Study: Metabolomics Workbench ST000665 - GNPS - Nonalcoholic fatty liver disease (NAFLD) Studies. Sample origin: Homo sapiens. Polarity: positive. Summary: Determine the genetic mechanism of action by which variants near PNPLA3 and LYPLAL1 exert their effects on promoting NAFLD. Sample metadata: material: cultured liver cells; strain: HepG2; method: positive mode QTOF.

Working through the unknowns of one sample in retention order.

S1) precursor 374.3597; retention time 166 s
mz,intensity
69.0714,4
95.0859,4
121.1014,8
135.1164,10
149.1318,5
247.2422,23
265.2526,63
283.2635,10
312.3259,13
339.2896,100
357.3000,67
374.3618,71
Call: Fragments with one fitting formula: 149.1318 C11H17+, 135.1164 C10H15+, 121.1014 C9H13+.

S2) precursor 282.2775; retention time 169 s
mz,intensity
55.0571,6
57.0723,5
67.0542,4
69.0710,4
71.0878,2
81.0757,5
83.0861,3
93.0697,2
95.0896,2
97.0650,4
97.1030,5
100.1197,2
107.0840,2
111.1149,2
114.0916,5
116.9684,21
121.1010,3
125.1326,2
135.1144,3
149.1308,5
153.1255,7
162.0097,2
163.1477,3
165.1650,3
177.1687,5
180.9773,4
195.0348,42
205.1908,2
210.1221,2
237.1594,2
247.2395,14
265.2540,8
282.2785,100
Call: Ion formula probably C18H36NO+. This scan alone may not settle the call.

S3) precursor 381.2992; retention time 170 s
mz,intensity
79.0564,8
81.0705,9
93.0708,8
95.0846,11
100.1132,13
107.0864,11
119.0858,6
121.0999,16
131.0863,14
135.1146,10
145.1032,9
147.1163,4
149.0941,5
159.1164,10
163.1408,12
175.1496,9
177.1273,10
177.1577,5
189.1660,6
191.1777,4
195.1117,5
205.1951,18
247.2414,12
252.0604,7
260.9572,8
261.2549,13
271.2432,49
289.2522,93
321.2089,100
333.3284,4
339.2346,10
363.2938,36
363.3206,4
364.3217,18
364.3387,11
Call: Fragments with one fitting formula: 159.1164 C12H15+, 131.0863 C10H11+, 119.0858 C9H11+, 107.0864 C8H11+, 93.0708 C7H9+, 81.0705 C6H9+.

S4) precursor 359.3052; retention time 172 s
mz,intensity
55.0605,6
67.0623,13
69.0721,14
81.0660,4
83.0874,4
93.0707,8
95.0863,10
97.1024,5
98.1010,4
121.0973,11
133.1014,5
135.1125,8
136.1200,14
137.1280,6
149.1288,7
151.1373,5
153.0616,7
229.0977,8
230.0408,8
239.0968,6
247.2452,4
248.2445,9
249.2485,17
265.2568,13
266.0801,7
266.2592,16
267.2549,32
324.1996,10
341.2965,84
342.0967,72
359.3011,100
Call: Ion formula probably C21H41O4+. What was isolated is the M+2 isotope of that ion.

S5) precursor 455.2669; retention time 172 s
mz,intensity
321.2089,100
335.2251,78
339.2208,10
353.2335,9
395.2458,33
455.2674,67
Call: Mass differences fit C2H4O2 to 395.2458. Ranked ion formulas (unconfirmed): C22H39N4O4S+ (score 0.10, explains 93%).

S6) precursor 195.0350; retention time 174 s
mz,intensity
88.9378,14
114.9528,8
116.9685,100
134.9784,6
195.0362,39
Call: Likely inorganic or metal-containing ion.

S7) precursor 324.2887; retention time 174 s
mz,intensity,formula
67.0554,9,
81.0709,16,C6H9+
93.0710,8,
95.0862,12,C7H11+
97.0982,5,
105.0714,5,
107.0859,10,C8H11+
109.1022,5,C8H13+
121.0988,11,
131.0830,10,
133.0986,6,
135.0806,10,C9H11O+ (C11H27NO lost)
135.1157,6,
137.0975,8,
137.1334,5,C10H17+ (C10H21NO2 lost)
149.0946,7,
151.1106,5,
161.1382,6,
163.1096,6,
167.1137,6,
173.1346,9,
177.1238,6,
179.1795,5,C13H23+ (C7H15NO2 lost)
189.1651,5,
195.1366,8,
207.1730,6,
209.1489,6,
247.2459,10,
271.2205,5,
271.2416,29,C20H31+ (2 H2O + NH3 lost)
279.0936,5,
279.1216,5,
289.2537,36,C20H33O+ (H2O + NH3 lost)
307.1574,5,
307.2623,100,C20H35O2+ (NH3 lost)
324.2855,33,
Call: Ion formula probably C20H38NO2+. This ion alone may not settle the call.

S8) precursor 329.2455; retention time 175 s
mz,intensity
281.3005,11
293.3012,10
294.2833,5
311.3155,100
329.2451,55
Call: Ion formula probably C20H34NaO2+. This ion alone may not settle the call. Much of the strong signal is not assigned to this ion.

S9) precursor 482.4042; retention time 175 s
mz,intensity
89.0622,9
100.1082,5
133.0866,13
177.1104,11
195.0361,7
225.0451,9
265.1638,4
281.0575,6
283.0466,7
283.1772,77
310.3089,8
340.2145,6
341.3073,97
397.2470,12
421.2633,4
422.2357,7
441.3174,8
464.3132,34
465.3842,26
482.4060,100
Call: Ion formula probably C25H56NO7+. This scan alone may not settle the call.

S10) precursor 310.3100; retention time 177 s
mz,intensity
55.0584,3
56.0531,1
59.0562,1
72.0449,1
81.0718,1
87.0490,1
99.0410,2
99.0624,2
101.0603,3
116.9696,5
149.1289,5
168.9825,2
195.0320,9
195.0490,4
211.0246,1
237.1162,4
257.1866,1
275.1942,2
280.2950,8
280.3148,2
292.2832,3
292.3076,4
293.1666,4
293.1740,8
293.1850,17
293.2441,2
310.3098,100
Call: Fragments with one fitting formula: 101.0603 C5H9O2+, 72.0449 C3H6NO+.

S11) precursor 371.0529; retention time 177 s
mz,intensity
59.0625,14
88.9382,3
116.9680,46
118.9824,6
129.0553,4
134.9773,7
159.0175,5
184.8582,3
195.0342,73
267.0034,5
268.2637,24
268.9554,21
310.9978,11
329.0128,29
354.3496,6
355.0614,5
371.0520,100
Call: Likely metal adduct ion. This scan alone may not settle the call.

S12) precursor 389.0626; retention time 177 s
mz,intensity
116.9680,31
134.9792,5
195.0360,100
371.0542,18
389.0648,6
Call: Possibly a dimer of the ion at 195.0360. Mass differences fit H2O to 371.0542.

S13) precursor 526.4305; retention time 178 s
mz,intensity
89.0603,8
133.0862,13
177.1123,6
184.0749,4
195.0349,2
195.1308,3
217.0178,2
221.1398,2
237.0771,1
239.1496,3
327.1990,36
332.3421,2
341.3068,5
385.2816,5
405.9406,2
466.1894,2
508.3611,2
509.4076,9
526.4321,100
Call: Ion formula C27H60NO8+; adduct and structure open. This scan alone may not settle the call.

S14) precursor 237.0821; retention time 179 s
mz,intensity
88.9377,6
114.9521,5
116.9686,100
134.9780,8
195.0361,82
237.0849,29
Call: Probably not a sample metabolite as such: calcium adduct ion, CaC8H21O3S+.

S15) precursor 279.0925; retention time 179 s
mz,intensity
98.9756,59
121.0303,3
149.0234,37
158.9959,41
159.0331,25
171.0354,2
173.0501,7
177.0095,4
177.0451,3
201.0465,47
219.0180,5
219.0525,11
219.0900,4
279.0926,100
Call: Ion formula C18H16OP+; adduct and structure open. Much of the strong signal is not assigned to this ion.

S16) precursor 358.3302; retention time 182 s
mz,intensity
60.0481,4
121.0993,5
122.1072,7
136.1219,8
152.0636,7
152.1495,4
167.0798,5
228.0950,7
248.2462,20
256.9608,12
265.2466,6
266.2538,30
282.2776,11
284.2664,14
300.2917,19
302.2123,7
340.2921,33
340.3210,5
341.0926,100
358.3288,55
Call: Ion formula probably C21H44NO3+. The call may need more than this one scan.
